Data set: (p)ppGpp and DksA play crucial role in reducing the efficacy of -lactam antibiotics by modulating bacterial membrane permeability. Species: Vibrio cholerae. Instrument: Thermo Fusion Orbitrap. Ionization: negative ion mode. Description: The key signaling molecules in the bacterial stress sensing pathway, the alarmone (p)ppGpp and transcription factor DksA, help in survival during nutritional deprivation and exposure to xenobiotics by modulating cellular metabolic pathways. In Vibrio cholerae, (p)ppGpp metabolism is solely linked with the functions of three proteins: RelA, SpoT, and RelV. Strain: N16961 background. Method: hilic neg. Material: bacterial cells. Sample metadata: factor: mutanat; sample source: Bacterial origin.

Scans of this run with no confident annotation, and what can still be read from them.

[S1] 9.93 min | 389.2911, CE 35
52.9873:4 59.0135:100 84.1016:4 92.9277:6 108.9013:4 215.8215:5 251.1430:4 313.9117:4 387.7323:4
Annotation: Composition C21H41O6-; not identified further. This scan alone may not settle the call. Estimated probability 0.96.
Fragment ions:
  m/z 59.0135 C2H3O2-

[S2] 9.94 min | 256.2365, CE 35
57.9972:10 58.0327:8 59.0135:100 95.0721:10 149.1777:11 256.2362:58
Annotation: Likely formula C16H32O2 ([M-H]-, ion C16H31O2-). What was isolated is the M+1 isotope of that ion. Estimated probability 0.71.

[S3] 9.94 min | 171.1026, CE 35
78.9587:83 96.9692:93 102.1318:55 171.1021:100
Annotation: Tentative composition C9H15O3-. Much of the strong signal is not assigned to this ion. The spectrum may be mixed.

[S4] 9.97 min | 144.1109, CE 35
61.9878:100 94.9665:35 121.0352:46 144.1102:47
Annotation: Tentative composition C8H15O2-. What was isolated is the M+1 isotope of that ion.

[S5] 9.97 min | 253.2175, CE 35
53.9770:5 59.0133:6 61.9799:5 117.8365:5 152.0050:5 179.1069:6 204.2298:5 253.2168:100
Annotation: Tentative composition C16H29O2-.

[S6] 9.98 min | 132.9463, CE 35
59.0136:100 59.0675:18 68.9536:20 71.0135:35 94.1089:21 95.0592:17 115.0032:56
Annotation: Formula: undetermined. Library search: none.

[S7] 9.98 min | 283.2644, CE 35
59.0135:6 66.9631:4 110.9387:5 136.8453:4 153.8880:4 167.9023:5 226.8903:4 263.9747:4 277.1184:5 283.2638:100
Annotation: Composition C18H35O2-; not identified further.

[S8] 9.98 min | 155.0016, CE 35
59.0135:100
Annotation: Tentative composition C3H7O5S-. The call may need more than this one scan. Estimated probability 0.83.
Ranked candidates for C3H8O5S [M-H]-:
  LLQ, O=S(=O)(O)CC(O)CO 0.45
  2,2-dihydroxypropane-1-sulfonic acid, CC(O)(O)CS(=O)(=O)O 0.03
  other 0.52
Fragment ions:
  m/z 59.0135 C2H3O2- loss of CH4O3S

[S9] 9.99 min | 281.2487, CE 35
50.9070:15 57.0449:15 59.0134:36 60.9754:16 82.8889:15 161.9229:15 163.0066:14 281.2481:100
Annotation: Tentative composition C18H33O2-.

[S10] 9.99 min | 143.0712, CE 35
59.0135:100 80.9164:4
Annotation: Likely formula C7H12O3 ([M-H]-, ion C7H11O3-). Estimated probability 0.88. The spectrum may be mixed.
Fragment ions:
  m/z 59.0135 C2H3O2- loss of C5H8O

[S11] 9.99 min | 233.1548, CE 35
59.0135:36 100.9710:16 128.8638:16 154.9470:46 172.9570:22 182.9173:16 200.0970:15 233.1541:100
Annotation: Tentative composition C15H21O2-. This scan alone may not settle the call.

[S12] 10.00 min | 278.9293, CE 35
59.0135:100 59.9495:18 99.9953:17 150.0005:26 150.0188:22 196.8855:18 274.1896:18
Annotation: Likely salt cluster ion: C4H6O8ClNaK-. This scan alone may not settle the call. Estimated probability 0.94.

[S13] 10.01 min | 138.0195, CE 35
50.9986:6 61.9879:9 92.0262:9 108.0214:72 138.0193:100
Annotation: Composition C6H4NO3-; not identified further.

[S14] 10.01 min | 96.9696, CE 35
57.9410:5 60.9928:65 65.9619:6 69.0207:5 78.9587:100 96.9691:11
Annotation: Mass differences fit H2O to 78.9587, HCl to 60.9928. Formula: undetermined. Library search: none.

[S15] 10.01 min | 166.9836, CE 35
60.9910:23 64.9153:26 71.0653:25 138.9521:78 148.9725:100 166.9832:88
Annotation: Reads as inorganic or metal-containing ion. Estimated probability 0.65.

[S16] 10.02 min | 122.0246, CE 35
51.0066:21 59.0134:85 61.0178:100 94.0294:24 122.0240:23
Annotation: Tentative composition C6H4NO2-.
